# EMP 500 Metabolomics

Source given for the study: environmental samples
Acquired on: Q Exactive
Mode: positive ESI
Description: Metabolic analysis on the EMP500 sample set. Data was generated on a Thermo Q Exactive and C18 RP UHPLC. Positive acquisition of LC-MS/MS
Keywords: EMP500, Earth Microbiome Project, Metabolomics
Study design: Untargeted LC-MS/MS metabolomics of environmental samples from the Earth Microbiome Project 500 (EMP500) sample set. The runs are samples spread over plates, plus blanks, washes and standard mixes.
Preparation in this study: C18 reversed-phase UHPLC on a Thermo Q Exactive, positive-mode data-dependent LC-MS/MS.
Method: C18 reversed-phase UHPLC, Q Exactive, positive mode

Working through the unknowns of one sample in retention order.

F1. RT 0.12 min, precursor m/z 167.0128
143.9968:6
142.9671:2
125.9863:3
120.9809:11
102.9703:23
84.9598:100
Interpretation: Reads as inorganic or metal-containing ion. (p = 0.80)

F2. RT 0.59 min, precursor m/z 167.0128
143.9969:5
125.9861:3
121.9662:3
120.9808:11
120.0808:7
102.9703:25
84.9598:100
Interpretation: Reads as inorganic or metal-containing ion. (p = 0.80)

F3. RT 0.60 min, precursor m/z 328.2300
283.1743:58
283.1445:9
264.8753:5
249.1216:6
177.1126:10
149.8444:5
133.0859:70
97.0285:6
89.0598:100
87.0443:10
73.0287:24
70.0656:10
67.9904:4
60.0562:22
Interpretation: Low-mass fragments fit 97.0285 C5H5O2+, 89.0598 C4H9O2+, 87.0443 C4H7O2+, 73.0287 C3H5O2+, 70.0656 C4H8N+. Commonly read as 89.0598 (polyethylene glycol unit), though other structures fit.

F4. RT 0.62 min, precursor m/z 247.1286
229.1190:12 C10H17N2O4+
215.0893:100
212.0919:31 C10H14NO4+
201.1235:48 C9H17N2O3+
187.1080:25 C8H15N2O3+
184.0966:24 C9H14NO3+
183.1133:15 C9H15N2O2+
167.0703:12 C9H11O3+
166.0865:39 C9H12NO2+
141.1021:36 C7H13N2O+
132.1019:67 C6H14NO2+
120.0657:20 C4H10NO3+
116.0707:14 C5H10NO2+
88.0394:45 C3H6NO2+
86.0965:73 C5H12N+
74.0603:14 C3H8NO+
72.0812:12 C4H10N+
60.0560:24
Interpretation: Ion C10H19N2O5+, likely [M+H]+ of C10H18N2O5; structure open. Likely class: Carboxylic acids and derivatives. (p = 0.97).
Structure candidates for C10H18N2O5 [M+H]+, most likely first: Asp-Ile, CCC(C)C(NC(=O)C(N)CC(=O)O)C(=O)O: 0.16; aspartylleucine, CC(C)CC(NC(=O)C(N)CC(=O)O)C(=O)O: 0.10; none of these: 0.74

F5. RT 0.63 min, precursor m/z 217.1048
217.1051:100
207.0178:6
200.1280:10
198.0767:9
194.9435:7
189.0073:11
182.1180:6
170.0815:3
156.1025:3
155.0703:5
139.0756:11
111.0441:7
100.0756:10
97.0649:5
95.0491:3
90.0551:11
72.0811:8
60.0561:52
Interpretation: Ion formula probably C9H14N4NaO+. A better scan would help confirm this.

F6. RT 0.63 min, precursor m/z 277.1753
277.1756:100 C12H25N2O5+ precursor
259.1651:2
259.1150:11
253.8812:2
235.1684:2
213.9232:4
175.1163:4
174.1126:62 C8H16NO3+
159.0890:2
130.0864:40 C6H12NO2+
128.0704:2
114.0915:5 C6H12NO+
112.0757:11 C6H10NO+
100.0757:41 C5H10NO+
86.0965:2
86.0601:4 C4H8NO+
70.0654:1
60.0560:9
Interpretation: Ion C12H25N2O5+, likely [M+H]+ of C12H24N2O5; structure open. Likely class: Oxazinanes. (p = 0.90).
Structure candidates for C12H24N2O5 [M+H]+, most likely first: [O-][N+]1(CCOCC[N+]2([O-])CCOCC2)CCOCC1 (in silico): 0.15; 4-[2-(2-morpholin-4-yloxyethoxy)ethoxy]morpholine, C(CON1CCOCC1)OCCON1CCOCC1: 0.04; none of these: 0.81

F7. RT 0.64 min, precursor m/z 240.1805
235.0600:5
223.1443:12
222.1260:4
195.1230:91 C8H19O5+
195.0779:21
194.9439:5
180.0997:7
177.1124:4 C8H17O4+
133.0861:44
130.9114:4
114.0915:6
111.0442:12 C6H7O2+
107.0700:5 C4H11O3+
103.0392:4
97.0050:11
89.0598:100 C4H9O2+
84.9600:7
73.0287:18 C3H5O2+
Interpretation: [M+NH4]+ of C10H22O5; best candidate, uncertain: 3,6,9,12-Tetraoxatetradecan-1-ol, CCOCCOCCOCCOCCO. Likely class: Organooxygen compounds. (p = 0.51).
Structure candidates for C10H22O5 [M+NH4]+, most likely first: 3,6,9,12-Tetraoxatetradecan-1-ol, CCOCCOCCOCCOCCO: 0.51; none of these: 0.49

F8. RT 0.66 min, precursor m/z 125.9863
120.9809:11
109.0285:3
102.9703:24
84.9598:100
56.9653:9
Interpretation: Probably not a sample metabolite as such: calcium adduct ion, CaC3H4NO2+. (p = 0.65)

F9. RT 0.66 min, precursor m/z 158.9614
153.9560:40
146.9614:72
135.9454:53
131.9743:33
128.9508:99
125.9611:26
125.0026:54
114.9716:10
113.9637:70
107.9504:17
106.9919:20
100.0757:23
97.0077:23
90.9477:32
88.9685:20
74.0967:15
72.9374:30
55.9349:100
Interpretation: Reads as inorganic or metal-containing ion. (p = 0.80)

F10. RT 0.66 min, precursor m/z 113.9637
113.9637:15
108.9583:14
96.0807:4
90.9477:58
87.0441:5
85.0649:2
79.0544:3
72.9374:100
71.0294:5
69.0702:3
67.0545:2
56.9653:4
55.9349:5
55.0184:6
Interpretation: Probably not a sample metabolite as such: iron adduct ion, FeC2H4NO+. (p = 0.97)

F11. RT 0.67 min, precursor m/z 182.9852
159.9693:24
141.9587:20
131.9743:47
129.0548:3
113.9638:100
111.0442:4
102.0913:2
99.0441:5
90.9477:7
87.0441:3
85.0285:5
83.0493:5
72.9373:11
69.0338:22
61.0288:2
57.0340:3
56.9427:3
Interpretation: Reads as inorganic or metal-containing ion. (p = 0.80)

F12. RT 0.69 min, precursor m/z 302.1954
302.1957:64 C15H28NO5+ precursor
128.1073:4 C7H14NO+
123.1169:29 C9H15+
102.0914:100 C5H12NO+
86.0966:2
84.0809:3
81.0701:6 C6H9+
62.0605:7 C2H8NO+
Interpretation: [M+H]+ of C15H27NO5; best candidate, uncertain: CC1(C)CC(OC(=O)CCC(=O)O)CC(C)(C)N1CCO. (p = 0.66).
Structure candidates for C15H27NO5 [M+H]+, most likely first: CC1(C)CC(OC(=O)CCC(=O)O)CC(C)(C)N1CCO: 0.66; CC1(C)CC(O)CC(C)(C)N1CCOC(=O)CCC(=O)O: 0.05; CCON1C(C)(C)CC(OC(=O)CCC(=O)O)CC1(C)C: 0.04; CC(O)N1C(C)(C)CC(OC(=O)CCC(=O)O)CC1(C)C: 0.03; none of these: 0.22

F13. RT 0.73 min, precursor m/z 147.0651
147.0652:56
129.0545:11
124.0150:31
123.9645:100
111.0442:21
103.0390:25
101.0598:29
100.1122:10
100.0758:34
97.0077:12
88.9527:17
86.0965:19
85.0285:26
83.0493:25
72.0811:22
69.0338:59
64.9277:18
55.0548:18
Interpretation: Mass differences fit H2O to 129.0545, 2 H2O to 111.0442, CH2O2 to 101.0598, CH2O2 + H2O to 83.0493. Low-mass fragments fit 103.0390 C4H7O3+, 101.0598 C5H9O2+, 85.0285 C4H5O2+, 83.0493 C5H7O+, 69.0338 C4H5O+, 55.0548 C4H7+.

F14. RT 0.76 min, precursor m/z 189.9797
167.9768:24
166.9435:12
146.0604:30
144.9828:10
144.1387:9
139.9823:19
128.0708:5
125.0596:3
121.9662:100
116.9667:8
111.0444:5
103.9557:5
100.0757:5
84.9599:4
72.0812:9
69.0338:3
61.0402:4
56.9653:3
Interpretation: Reads as inorganic or metal-containing ion. A better scan would help confirm this. (p = 0.78)

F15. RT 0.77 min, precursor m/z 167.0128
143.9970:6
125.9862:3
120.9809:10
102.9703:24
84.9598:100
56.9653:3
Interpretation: Reads as inorganic or metal-containing ion. (p = 0.80)

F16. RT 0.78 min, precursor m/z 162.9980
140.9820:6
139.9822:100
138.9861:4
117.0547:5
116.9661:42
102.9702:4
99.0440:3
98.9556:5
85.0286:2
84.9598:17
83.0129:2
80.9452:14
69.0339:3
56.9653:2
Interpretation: Reads as inorganic or metal-containing ion. A better scan would help confirm this. (p = 0.78)

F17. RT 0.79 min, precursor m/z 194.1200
194.1176:100 C11H16NO2+ precursor
177.1137:4
170.9734:4
141.9702:2
136.0871:3
136.0475:2
135.0441:49 C8H7O2+
133.0858:2
107.0490:2 C7H7O+
97.0050:5
89.0598:10
58.0656:17 C3H8N+
Interpretation: Ion C11H16NO2+, likely [M+H]+ of C11H15NO2; structure open. (p = 0.83).
Structure candidates for C11H15NO2 [M+H]+, most likely first: Butyl 4-aminobenzoate, CCCCOC(=O)c1ccc(N)cc1: 0.20; pentyl pyridine-4-carboxylate, CCCCCOC(=O)c1ccncc1: 0.04; none of these: 0.76

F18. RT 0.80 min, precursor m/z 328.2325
283.1731:69
283.1406:10
219.1231:9
177.1124:14 C8H17O4+
166.8107:7
155.9526:6
133.0859:54 C6H13O3+
89.0598:100 C4H9O2+
87.0440:11 C4H7O2+
73.0286:11 C3H5O2+
60.0561:5
55.0744:5
Interpretation: [M+NH4]+ of C14H30O7; best candidate, uncertain: CCOCCOCCOCCOCCOCCOCCO. Likely class: Organooxygen compounds. (p = 0.61).
Structure candidates for C14H30O7 [M+NH4]+, most likely first: CCOCCOCCOCCOCCOCCOCCO: 0.61; none of these: 0.39

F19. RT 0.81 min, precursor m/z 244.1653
244.1655:8 C11H22N3O3+ precursor
226.1556:4 C11H20N3O2+
226.1088:6
221.0330:11
203.0226:26
185.0130:6
167.1068:20 C10H15O2+
149.0969:4 C10H13O+
125.0964:4
122.0605:2
121.1010:8 C9H13+
109.0653:4 C7H9O+
107.0860:5 C8H11+
85.0650:16 C5H9O+
80.0497:2
60.0561:100
Interpretation: Ion formula probably C11H22N3O3+. (p = 0.66)

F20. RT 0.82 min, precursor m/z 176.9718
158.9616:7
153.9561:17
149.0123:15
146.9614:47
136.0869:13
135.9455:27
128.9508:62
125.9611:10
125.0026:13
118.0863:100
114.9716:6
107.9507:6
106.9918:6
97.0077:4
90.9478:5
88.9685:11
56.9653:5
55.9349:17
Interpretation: Probably not a sample metabolite as such: iron adduct ion, FeC3H7NO4+. (p = 0.87)

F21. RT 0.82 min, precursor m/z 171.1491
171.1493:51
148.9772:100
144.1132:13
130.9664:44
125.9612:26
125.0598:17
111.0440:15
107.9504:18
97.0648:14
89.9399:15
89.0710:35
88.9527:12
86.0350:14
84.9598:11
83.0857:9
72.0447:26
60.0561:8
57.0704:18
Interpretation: Ion formula probably C9H19N2O+. Some main peaks are unassigned, so the spectrum may be mixed.

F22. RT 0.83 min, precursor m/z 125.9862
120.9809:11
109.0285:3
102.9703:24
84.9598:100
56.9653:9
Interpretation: Probably not a sample metabolite as such: calcium adduct ion, CaC3H4NO2+. (p = 0.65)

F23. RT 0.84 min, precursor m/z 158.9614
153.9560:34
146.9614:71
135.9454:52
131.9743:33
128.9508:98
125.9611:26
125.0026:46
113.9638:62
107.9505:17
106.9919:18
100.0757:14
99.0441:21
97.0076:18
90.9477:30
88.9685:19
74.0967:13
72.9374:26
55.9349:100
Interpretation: Reads as inorganic or metal-containing ion. (p = 0.80)

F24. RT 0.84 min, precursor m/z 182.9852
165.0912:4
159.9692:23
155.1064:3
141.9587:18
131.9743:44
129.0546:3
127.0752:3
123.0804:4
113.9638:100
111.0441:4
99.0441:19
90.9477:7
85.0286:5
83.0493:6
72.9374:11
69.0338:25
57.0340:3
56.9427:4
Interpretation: Reads as inorganic or metal-containing ion. (p = 0.80)

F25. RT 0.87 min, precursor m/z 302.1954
302.1957:57 C15H28NO5+ precursor
128.1069:4
123.1169:26 C9H15+
102.0914:100 C5H12NO+
86.0965:4
84.0811:3
81.0699:5 C6H9+
62.0605:6 C2H8NO+
Interpretation: [M+H]+ of C15H27NO5; best candidate, uncertain: CC1(C)CC(OC(=O)CCC(=O)O)CC(C)(C)N1CCO. (p = 0.65).
Structure candidates for C15H27NO5 [M+H]+, most likely first: CC1(C)CC(OC(=O)CCC(=O)O)CC(C)(C)N1CCO: 0.65; CC1(C)CC(O)CC(C)(C)N1CCOC(=O)CCC(=O)O: 0.05; CCON1C(C)(C)CC(OC(=O)CCC(=O)O)CC1(C)C: 0.04; CC(O)N1C(C)(C)CC(OC(=O)CCC(=O)O)CC1(C)C: 0.03; none of these: 0.23
